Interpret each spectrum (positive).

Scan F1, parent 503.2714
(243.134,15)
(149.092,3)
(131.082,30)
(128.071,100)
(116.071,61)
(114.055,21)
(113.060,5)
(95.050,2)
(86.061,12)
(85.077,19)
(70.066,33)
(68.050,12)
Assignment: By mass alone: 131.082 C5H11N2O2+, 128.071 C6H10NO2+, 116.071 C5H10NO2+, 114.055 C5H8NO2+, 86.061 C4H8NO+, 85.077 C4H9N2+, 70.066 C4H8N+. Often a marker: 70.066 (proline immonium); isomers are possible. No formula scored well. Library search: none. RT = 1.2 min

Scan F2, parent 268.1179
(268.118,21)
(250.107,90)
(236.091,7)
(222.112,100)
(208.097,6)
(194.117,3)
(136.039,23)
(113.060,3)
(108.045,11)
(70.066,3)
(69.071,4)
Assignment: By mass alone: 108.045 C6H6NO+. No formula scored well. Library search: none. RT = 1.2 min

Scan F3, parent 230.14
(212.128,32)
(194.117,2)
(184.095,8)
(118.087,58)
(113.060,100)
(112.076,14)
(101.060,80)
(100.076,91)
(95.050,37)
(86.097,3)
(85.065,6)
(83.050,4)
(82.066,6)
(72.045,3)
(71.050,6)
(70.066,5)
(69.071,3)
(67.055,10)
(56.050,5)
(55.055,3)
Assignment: By mass alone: 118.087 C5H12NO2+, 113.060 C6H9O2+, 112.076 C6H10NO+, 101.060 C5H9O2+, 100.076 C5H10NO+, 95.050 C6H7O+, 85.065 C5H9O+, 82.066 C5H8N+. No formula scored well. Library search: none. RT = 1.2 min

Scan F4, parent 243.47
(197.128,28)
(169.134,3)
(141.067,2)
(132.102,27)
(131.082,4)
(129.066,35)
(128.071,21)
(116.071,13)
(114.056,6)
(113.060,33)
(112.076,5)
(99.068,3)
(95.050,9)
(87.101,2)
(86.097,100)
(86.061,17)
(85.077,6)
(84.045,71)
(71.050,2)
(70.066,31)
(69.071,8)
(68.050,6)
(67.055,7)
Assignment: No formula scored well. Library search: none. RT = 1.2 min

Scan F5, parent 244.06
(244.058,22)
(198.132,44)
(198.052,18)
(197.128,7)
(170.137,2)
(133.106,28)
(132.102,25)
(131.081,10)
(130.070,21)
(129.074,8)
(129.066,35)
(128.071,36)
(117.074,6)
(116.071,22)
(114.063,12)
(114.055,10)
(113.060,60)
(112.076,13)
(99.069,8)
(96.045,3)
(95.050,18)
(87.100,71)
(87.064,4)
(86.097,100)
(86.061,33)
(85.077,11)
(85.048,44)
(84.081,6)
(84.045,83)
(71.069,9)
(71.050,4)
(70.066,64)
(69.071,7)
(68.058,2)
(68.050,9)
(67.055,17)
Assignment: By mass alone: 132.102 C6H14NO2+, 129.066 C5H9N2O2+, 116.071 C5H10NO2+, 114.055 C5H8NO2+, 113.060 C6H9O2+, 95.050 C6H7O+, 86.097 C5H12N+, 86.061 C4H8NO+, 85.077 C4H9N2+, 84.081 C5H10N+, 84.045 C4H6NO+, 70.066 C4H8N+, 69.071 C5H9+. Often a marker: 86.097 (leucine or isoleucine immonium), 84.045 (glutamate or glutamine fragment), 70.066 (proline immonium); isomers are possible. No formula scored well. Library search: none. RT = 1.2 min

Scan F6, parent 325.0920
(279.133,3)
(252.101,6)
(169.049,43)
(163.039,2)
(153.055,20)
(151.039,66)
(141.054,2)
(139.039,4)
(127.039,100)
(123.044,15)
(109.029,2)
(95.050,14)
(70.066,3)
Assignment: By mass alone: 127.039 C6H7O3+, 123.044 C7H7O2+, 95.050 C6H7O+. No formula scored well. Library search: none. RT = 1.2 min

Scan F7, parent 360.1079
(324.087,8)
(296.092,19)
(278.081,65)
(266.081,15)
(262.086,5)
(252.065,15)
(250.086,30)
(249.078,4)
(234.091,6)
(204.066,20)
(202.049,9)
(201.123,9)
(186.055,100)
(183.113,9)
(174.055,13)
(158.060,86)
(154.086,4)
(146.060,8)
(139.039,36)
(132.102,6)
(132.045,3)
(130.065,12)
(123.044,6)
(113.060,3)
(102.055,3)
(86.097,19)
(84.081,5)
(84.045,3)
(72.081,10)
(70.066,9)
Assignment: By mass alone: 130.065 C9H8N+, 123.044 C7H7O2+, 86.097 C5H12N+, 84.081 C5H10N+, 72.081 C4H10N+. Often a marker: 86.097 (leucine or isoleucine immonium); isomers are possible. No formula scored well. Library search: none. RT = 1.2 min

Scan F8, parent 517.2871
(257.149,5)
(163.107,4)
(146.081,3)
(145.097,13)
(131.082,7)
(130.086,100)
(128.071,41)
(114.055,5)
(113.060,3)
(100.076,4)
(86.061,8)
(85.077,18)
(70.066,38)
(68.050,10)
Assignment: By mass alone: 131.082 C5H11N2O2+, 130.086 C6H12NO2+, 128.071 C6H10NO2+, 114.055 C5H8NO2+, 86.061 C4H8NO+, 85.077 C4H9N2+, 70.066 C4H8N+. Often a marker: 70.066 (proline immonium); isomers are possible. No formula scored well. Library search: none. RT = 1.3 min

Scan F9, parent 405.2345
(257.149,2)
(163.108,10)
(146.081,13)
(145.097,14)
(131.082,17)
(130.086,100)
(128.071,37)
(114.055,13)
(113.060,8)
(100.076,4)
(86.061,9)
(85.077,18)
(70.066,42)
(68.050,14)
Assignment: By mass alone: 131.082 C5H11N2O2+, 130.086 C6H12NO2+, 128.071 C6H10NO2+, 114.055 C5H8NO2+, 113.060 C6H9O2+, 86.061 C4H8NO+, 85.077 C4H9N2+, 70.066 C4H8N+, 68.050 C4H6N+. Often a marker: 70.066 (proline immonium); isomers are possible. No formula scored well. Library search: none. RT = 1.3 min

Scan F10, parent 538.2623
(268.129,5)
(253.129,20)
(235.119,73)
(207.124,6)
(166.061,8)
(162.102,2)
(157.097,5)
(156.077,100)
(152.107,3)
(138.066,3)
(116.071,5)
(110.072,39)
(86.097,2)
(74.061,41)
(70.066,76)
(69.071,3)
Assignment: By mass alone: 110.072 C5H8N3+, 74.061 C3H8NO+, 70.066 C4H8N+. Often a marker: 110.072 (histidine immonium), 70.066 (proline immonium); isomers are possible. No formula scored well. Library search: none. RT = 1.3 min

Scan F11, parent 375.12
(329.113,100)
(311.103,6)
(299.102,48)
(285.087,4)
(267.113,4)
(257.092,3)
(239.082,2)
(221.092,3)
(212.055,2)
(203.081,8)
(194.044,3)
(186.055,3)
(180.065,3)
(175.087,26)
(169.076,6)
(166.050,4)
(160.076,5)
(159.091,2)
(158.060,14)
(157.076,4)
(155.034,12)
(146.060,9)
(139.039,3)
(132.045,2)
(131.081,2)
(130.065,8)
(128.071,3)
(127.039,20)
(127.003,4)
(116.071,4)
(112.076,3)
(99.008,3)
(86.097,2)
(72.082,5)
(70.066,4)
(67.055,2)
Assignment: By mass alone: 130.065 C9H8N+, 127.039 C6H7O3+. No formula scored well. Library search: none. RT = 1.3 min

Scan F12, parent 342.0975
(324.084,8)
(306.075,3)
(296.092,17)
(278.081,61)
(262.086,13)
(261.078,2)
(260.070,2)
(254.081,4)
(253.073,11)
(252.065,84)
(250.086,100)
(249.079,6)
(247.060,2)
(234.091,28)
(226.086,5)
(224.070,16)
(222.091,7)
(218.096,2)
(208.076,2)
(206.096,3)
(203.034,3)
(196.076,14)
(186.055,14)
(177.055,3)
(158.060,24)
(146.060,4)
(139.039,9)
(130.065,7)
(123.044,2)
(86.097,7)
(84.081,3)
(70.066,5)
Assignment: By mass alone: 139.039 C7H7O3+, 130.065 C9H8N+, 86.097 C5H12N+. No formula scored well. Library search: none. RT = 1.3 min

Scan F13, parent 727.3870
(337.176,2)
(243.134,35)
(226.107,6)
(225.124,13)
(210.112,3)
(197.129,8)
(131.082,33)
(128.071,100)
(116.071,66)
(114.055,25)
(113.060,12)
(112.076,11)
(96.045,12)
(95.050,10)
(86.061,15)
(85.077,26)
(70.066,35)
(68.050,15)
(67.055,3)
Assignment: By mass alone: 131.082 C5H11N2O2+, 128.071 C6H10NO2+, 116.071 C5H10NO2+, 114.055 C5H8NO2+, 113.060 C6H9O2+, 112.076 C6H10NO+, 96.045 C5H6NO+, 95.050 C6H7O+, 86.061 C4H8NO+, 85.077 C4H9N2+. No formula scored well. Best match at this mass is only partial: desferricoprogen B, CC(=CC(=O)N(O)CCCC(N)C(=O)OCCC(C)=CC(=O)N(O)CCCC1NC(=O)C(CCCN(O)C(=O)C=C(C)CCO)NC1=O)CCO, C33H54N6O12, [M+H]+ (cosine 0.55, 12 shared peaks). RT = 1.3 min

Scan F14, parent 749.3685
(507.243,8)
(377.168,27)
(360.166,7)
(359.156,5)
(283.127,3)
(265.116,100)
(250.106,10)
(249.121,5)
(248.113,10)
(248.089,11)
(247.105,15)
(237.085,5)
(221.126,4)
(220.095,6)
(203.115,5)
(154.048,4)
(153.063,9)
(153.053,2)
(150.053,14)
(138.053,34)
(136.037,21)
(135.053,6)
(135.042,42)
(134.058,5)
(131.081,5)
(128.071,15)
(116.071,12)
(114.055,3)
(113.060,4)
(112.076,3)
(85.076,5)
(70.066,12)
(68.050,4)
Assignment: By mass alone: 128.071 C6H10NO2+, 116.071 C5H10NO2+. No formula scored well. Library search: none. RT = 1.3 min

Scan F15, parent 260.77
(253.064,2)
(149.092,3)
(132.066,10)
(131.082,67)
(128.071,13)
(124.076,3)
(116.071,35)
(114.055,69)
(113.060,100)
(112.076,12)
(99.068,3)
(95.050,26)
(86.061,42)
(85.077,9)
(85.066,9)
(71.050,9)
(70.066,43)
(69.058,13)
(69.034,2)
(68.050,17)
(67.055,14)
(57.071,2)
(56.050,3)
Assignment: No formula scored well. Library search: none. RT = 1.3 min

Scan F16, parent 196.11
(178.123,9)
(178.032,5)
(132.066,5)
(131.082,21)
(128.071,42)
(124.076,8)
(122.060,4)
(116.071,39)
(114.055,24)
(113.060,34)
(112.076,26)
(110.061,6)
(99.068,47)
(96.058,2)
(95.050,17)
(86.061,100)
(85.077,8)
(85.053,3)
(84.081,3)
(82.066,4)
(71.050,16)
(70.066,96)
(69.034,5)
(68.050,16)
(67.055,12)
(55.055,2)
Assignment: By mass alone: 128.071 C6H10NO2+, 124.076 C7H10NO+, 116.071 C5H10NO2+, 114.055 C5H8NO2+, 113.060 C6H9O2+, 112.076 C6H10NO+, 110.061 C6H8NO+, 95.050 C6H7O+, 86.061 C4H8NO+, 85.077 C4H9N2+. No formula scored well. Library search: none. RT = 1.3 min

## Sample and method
Organism or sample type: Penicillium sp.
Acquired on: Q-Exactive Plus
Preparation in this study: Q-Exactive Plus, data-dependent MS2, positive mode.
Method: Q-Exactive Plus, ddMS2, positive mode
Medium: potato dextrose broth, SPE-depleted
Dataset: Penicillium sp SPE DepletedMedia
